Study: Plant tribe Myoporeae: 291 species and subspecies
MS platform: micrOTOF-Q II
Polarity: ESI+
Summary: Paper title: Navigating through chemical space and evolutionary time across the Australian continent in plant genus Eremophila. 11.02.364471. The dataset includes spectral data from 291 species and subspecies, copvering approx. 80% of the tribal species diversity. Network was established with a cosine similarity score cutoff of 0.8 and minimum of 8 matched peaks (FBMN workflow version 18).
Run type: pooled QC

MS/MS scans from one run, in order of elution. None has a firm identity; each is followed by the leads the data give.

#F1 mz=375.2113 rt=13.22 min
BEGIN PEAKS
67.0537	19 = C5H7+
83.0484	67 = C5H7O+
84.0538	8
95.0491	100 = C6H7O+
96.0568	9
113.0957	13 = C7H13O+
119.0884	10
123.1214	12
133.0992	9 = C10H13+
173.1319	13 = C13H17+
175.1462	13 = C13H19+
191.1431	23 = C13H19O+
197.1044	8
201.1276	61 = C14H17O+
202.1367	9
209.1245	9
227.1436	8 = C16H19O+
269.1989	11
297.1811	17 = C20H25O2+
302.1867	18
315.1947	24 = C20H27O3+
316.1962	10
END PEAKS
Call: Ion formula probably C22H31O5+.

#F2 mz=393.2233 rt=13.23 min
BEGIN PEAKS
67.0539	8 = C5H7+
83.0493	11 = C5H7O+
95.0492	41 = C6H7O+
95.0799	8
119.0856	12 = C9H11+
133.1011	23 = C10H13+
175.1469	32 = C13H19+
177.1312	8
191.1457	78
201.1281	56 = C14H17O+
203.1419	14 = C14H19O+
209.1541	12 = C13H21O2+
219.1372	51 = C14H19O2+
233.1512	9 = C15H21O2+
237.1510	9 = C14H21O3+
251.1608	19
255.1598	12 = C14H23O4+
297.1704	26 = C16H25O5+
298.1665	13
315.1981	11 = C20H27O3+
376.2577	100
377.2578	19
END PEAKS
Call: Ion formula probably C22H33O6+. Another ion of the same compound would help confirm this.

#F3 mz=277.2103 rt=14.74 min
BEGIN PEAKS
67.0546	20 = C5H7+
69.0696	10 = C5H9+
77.0369	12
79.0549	41 = C6H7+
81.0706	28 = C6H9+
83.0856	14 = C6H11+
91.0572	16
93.0695	100 = C7H9+
94.0756	9
95.0883	18
105.0719	8
107.0852	57 = C8H11+
109.1004	8
119.0871	6 = C9H11+
121.1022	54 = C9H13+
129.0660	6
131.0818	7
133.0967	6
135.1170	36 = C10H15+
136.1164	8
147.1166	6 = C11H15+
217.1599	7
END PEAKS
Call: Ion formula probably C16H30NaO2+. A better scan would help confirm this.

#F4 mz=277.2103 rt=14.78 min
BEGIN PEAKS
67.0536	14
69.0714	9 = C5H9+
77.0378	9
79.0543	65 = C6H7+
80.0563	8
81.0692	28
83.0492	7 = C5H7O+
83.0846	12 = C6H11+
91.0550	32 = C7H7+
93.0707	100 = C7H9+
94.0734	13
95.0858	20 = C7H11+
105.0683	8
107.0858	47 = C8H11+
109.1040	13
119.0887	5
121.1016	29 = C9H13+
122.1171	5
129.0687	6
133.1035	9
135.1165	28 = C10H15+
157.1077	5
END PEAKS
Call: Ion formula probably C16H30NaO2+. A better scan would help confirm this.

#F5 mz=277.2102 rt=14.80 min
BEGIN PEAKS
67.0556	10 = C5H7+
68.0538	6
69.0683	6 = C5H9+
77.0396	12 = C6H5+
79.0539	78 = C6H7+
80.0572	6
81.0700	20 = C6H9+
83.0850	8 = C6H11+
91.0560	20 = C7H7+
93.0701	100 = C7H9+
94.0740	7
95.0849	14
105.0449	6
105.0725	5
107.0847	40
108.0893	5
109.0993	14
119.0580	6
121.1016	32 = C9H13+
131.0843	6
133.1104	8
135.1184	14 = C10H15+
END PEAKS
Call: Ion formula probably C16H30NaO2+. A better scan would help confirm this.

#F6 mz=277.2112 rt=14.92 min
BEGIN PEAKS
67.0545	15 = C5H7+
69.0704	12 = C5H9+
77.0387	11 = C6H5+
79.0543	44 = C6H7+
80.0572	5
81.0714	35 = C6H9+
83.0849	6 = C6H11+
91.0533	18
93.0704	100 = C7H9+
95.0867	13 = C7H11+
105.0690	11
107.0848	43
109.1049	6
119.0844	12
121.1024	32 = C9H13+
122.1052	5
133.1041	11
135.1188	16
147.1176	6 = C11H15+
149.1380	6
150.1379	5
175.1466	4
END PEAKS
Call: Ion formula probably C16H30NaO2+. A better scan would help confirm this.

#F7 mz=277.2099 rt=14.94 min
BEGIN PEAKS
67.0542	23 = C5H7+
69.0690	15 = C5H9+
79.0549	69 = C6H7+
80.0604	5
81.0695	20 = C6H9+
82.0733	7
91.0541	26 = C7H7+
93.0707	100 = C7H9+
94.0722	17
95.0862	22 = C7H11+
96.0859	6
105.0696	13 = C8H9+
107.0857	52 = C8H11+
109.0615	5 = C5H10NaO+
109.0999	20
117.0707	9
119.0857	14 = C9H11+
121.1016	21 = C9H13+
132.1028	5
133.0973	9
135.1151	24
149.1373	9
END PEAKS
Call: Ion formula probably C16H30NaO2+. A better scan would help confirm this.

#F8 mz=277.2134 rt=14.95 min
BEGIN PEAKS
67.0536	18 = C5H7+
69.0669	6
77.0398	13 = C6H5+
79.0540	70 = C6H7+
81.0695	36 = C6H9+
91.0531	23 = C7H7+
93.0704	100 = C7H9+
95.0857	13 = C7H11+
105.0723	10
107.0874	26
109.1021	9 = C8H13+
110.1030	5
119.0860	8 = C9H11+
121.1028	21 = C9H13+
133.1062	10
135.1190	24
147.1355	5
149.1367	6
END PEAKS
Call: Probably FA 18:3;O, C18H30O3, as [M+H-H2O]+.

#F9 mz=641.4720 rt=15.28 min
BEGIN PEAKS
81.0697	4 = C6H9+
95.0846	4 = C7H11+
109.1015	4 = C8H13+
121.1023	5 = C9H13+
147.1169	7 = C11H15+
161.1327	4 = C12H17+
201.1647	6 = C15H21+
247.1707	6 = C16H23O2+
257.2272	68 = C19H29+
258.2298	14
275.2353	5 = C19H31O+
285.2228	13 = C20H29O+
303.2320	100 = C20H31O2+
304.2353	18
END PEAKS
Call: Ion formula probably C40H65O6+.

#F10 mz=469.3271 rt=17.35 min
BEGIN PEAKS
175.1428	4
177.1336	6
189.1621	5 = C14H21+
205.1551	3
217.1587	7 = C15H21O+
277.1654	3
405.3418	4
423.3223	21 = C29H43O2+
469.3300	100 = precursor
END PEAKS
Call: Ion formula probably C30H45O4+. A better scan would help confirm this.

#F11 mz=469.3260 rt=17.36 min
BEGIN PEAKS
109.0996	2 = C8H13+
163.1738	2
165.1442	2
175.1454	3
177.1129	2
189.1597	6
193.1314	2
205.1573	4 = C14H21O+
217.1592	2 = C15H21O+
233.1568	2
233.1851	3
235.1646	2
265.1956	3 = C20H25+
271.1933	2 = C15H27O4+
273.2026	3 = C15H29O4+
287.7303	2
405.3229	3
406.3193	2
423.3212	12 = C29H43O2+
424.3308	6
469.3298	100 = precursor
END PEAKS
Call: [M+H]+ of C30H44O4; best candidate, uncertain: 3-oxoglycyrrhetinic acid, CC1(C(=O)O)CCC2(C)CCC3(C)C(=CC(=O)C4C5(C)CCC(=O)C(C)(C)C5CCC43C)C2C1. A better scan would help confirm this.
Possible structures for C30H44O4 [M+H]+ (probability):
- 3-oxoglycyrrhetinic acid, CC1(C(=O)O)CCC2(C)CCC3(C)C(=CC(=O)C4C5(C)CCC(=O)C(C)(C)C5CCC43C)C2C1, p=50%
- none of these, p=50%

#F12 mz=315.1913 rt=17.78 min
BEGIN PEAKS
67.0535	14 = C5H7+
81.0664	6
109.1021	100 = C8H13+
110.1043	7
139.0334	4
161.0969	6 = C11H13O+
189.0934	4
207.1026	11 = C12H15O3+
END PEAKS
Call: Ion formula probably C20H27O3+.

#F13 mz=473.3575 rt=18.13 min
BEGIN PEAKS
109.0986	7
133.0992	9 = C10H13+
135.1185	6 = C10H15+
147.1174	7 = C11H15+
149.1325	11 = C11H17+
175.1502	8
189.1582	16
201.1645	10 = C15H21+
203.1751	21
205.1595	8 = C14H21O+
207.1735	31 = C14H23O+
233.1819	5
235.1673	5 = C15H23O2+
247.1715	18 = C16H23O2+
257.2154	5
301.2121	6
391.3261	6
419.3224	6
427.3595	100 = C29H47O2+
428.3632	20
437.3426	17 = C30H45O2+
438.3384	7
END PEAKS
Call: Ion formula probably C30H49O4+.
Possible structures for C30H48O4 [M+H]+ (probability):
- Pomolic acid, CC1CCC2(C(=O)O)CCC3(C)C(=CCC4C5(C)CCC(O)C(C)(C)C5CCC43C)C2C1(C)O, p=11%
- Maslinic acid, CC1(C)CCC2(C(=O)O)CCC3(C)C(=CCC4C5(C)CC(O)C(O)C(C)(C)C5CCC43C)C2C1, p=5%
- Corosolic acid, CC1CCC2(C(=O)O)CCC3(C)C(=CCC4C5(C)CC(O)C(O)C(C)(C)C5CCC43C)C2C1C, p=4%
- none of these, p=80%

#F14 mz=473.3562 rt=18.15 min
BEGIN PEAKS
119.0910	11
133.1025	8 = C10H13+
135.1160	8 = C10H15+
153.1483	6
163.1469	9 = C12H19+
175.1463	10 = C13H19+
177.1584	7
189.1641	13 = C14H21+
191.1684	6
201.1622	6 = C15H21+
203.1821	9
205.1601	7 = C14H21O+
207.1743	25 = C14H23O+
208.1890	11
215.1828	13
247.1757	11
289.2343	8 = C16H33O4+
301.2236	11
427.3571	100 = C29H47O2+
428.3582	41
437.3412	18 = C30H45O2+
473.3576	8 = precursor
END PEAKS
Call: Ion formula C30H49O4+; adduct and structure open. A better scan would help confirm this.
Possible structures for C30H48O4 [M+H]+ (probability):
- Hederagenin, CC1(C)CCC2(C(=O)O)CCC3(C)C(=CCC4C5(C)CCC(O)C(C)(CO)C5CCC43C)C2C1, p=7%
- Corosolic acid, CC1CCC2(C(=O)O)CCC3(C)C(=CCC4C5(C)CC(O)C(O)C(C)(C)C5CCC43C)C2C1C, p=3%
- none of these, p=90%

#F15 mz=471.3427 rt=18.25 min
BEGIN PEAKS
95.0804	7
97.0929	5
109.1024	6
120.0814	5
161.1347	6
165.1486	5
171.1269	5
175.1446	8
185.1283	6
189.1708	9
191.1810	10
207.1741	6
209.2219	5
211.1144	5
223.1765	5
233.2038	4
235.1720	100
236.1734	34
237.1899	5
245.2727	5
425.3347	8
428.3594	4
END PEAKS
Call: Ion formula probably C30H47O4+. A better scan would help confirm this. Some main peaks are unassigned, so the spectrum may be mixed.

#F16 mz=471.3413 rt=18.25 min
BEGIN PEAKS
147.1162	6 = C11H15+
175.1489	6 = C13H19+
191.1811	11 = C14H23+
203.1827	6
207.1718	6 = C14H23O+
217.1607	10 = C15H21O+
233.1482	6
233.1830	7
235.1706	100 = C15H23O2+
236.1749	14
264.1648	4
389.3265	6
407.3379	5
409.3430	5 = C29H45O+
425.3426	7 = C29H45O2+
435.3332	5
END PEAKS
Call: Ion formula probably C30H47O4+. A better scan would help confirm this.
Possible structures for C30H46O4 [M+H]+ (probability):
- enoxolone, CC1(C(=O)O)CCC2(C)CCC3(C)C(=CC(=O)C4C5(C)CCC(O)C(C)(C)C5CCC43C)C2C1, p=7%
- CC1(C)CCC2(C(=O)O)CCC3(C)C(=CC(=O)C4C5(C)CCC(O)C(C)(C)C5CCC43C)C2C1, p=3%
- none of these, p=90%

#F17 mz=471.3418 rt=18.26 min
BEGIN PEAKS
95.0837	6 = C7H11+
189.1620	6 = C14H21+
191.1791	17 = C14H23+
201.1616	4 = C15H21+
203.1879	6
217.1630	8
235.1696	100 = C15H23O2+
236.1713	17
425.3336	11
END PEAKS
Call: Ion formula probably C30H47O4+. A better scan would help confirm this.
Possible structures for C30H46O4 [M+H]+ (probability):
- enoxolone, CC1(C(=O)O)CCC2(C)CCC3(C)C(=CC(=O)C4C5(C)CCC(O)C(C)(C)C5CCC43C)C2C1, p=8%
- CC1(C)CCC2(C(=O)O)CCC3(C)C(=CC(=O)C4C5(C)CCC(O)C(C)(C)C5CCC43C)C2C1, p=3%
- none of these, p=89%

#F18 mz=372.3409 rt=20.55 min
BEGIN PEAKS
62.0607	100 = C2H8NO+
67.0549	5 = C5H7+
69.0691	25 = C5H9+
70.0295	11 = C3H4NO+
71.0855	16 = C5H11+
81.0683	8 = C6H9+
83.0869	8 = C6H11+
88.0381	26 = C3H6NO2+
89.0398	5
93.0659	7
95.0860	7 = C7H11+
97.1001	12 = C7H13+
107.0868	7 = C8H11+
109.0994	7 = C8H13+
111.1180	13 = C8H15+
121.1045	8
135.1163	10 = C10H15+
336.3143	14
337.3091	17 = C22H41O2+
338.3180	7
354.3356	55 = C22H44NO2+
355.3410	15
END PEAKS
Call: Likely formula C22H45NO3 ([M+H]+, ion C22H46NO3+).

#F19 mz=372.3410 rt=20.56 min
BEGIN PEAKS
62.0599	100 = C2H8NO+
67.0550	5 = C5H7+
69.0711	14 = C5H9+
70.0278	18 = C3H4NO+
71.0860	10 = C5H11+
83.0861	15 = C6H11+
88.0386	31 = C3H6NO2+
93.0717	6
95.0854	9 = C7H11+
97.0648	6 = C6H9O+
97.1017	16 = C7H13+
107.0872	6 = C8H11+
109.1014	5 = C8H13+
111.1187	7
121.1016	12 = C9H13+
135.1157	12 = C10H15+
149.1356	5
275.2759	5 = C20H35+
336.3246	12 = C22H42NO+
337.3186	12
354.3353	39 = C22H44NO2+
355.3455	13
END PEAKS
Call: Likely formula C22H45NO3 ([M+H]+, ion C22H46NO3+).

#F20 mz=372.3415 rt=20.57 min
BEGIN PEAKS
62.0603	100 = C2H8NO+
67.0540	5 = C5H7+
69.0683	17 = C5H9+
70.0290	15 = C3H4NO+
71.0860	10 = C5H11+
81.0683	7 = C6H9+
83.0858	20 = C6H11+
85.1036	7
88.0382	29 = C3H6NO2+
95.0840	16 = C7H11+
97.1013	17 = C7H13+
107.0846	9 = C8H11+
109.1015	7 = C8H13+
111.1174	7 = C8H15+
121.1025	7 = C9H13+
135.1165	14 = C10H15+
293.2849	5 = C20H37O+
336.3315	13
337.3170	13
354.3356	60 = C22H44NO2+
355.3449	16
END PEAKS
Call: Likely formula C22H45NO3 ([M+H]+, ion C22H46NO3+).

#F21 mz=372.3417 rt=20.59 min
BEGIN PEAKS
62.0604	100 = C2H8NO+
69.0690	15 = C5H9+
70.0283	17 = C3H4NO+
71.0857	7 = C5H11+
79.0507	6
81.0679	7 = C6H9+
83.0848	18 = C6H11+
88.0391	32 = C3H6NO2+
93.0699	7 = C7H9+
95.0860	10 = C7H11+
97.1013	19 = C7H13+
107.0840	9 = C8H11+
109.0999	9 = C8H13+
111.1200	6
121.1024	7 = C9H13+
135.1189	9
149.1325	7 = C11H17+
275.2647	8
336.3276	15 = C22H42NO+
337.3117	12 = C22H41O2+
354.3383	59 = C22H44NO2+
355.3408	16
END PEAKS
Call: Likely formula C22H45NO3 ([M+H]+, ion C22H46NO3+).

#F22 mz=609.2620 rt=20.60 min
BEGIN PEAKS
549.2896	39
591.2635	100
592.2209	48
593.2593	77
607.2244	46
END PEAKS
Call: Ion formula probably C32H42NaO10+. A better scan would help confirm this.
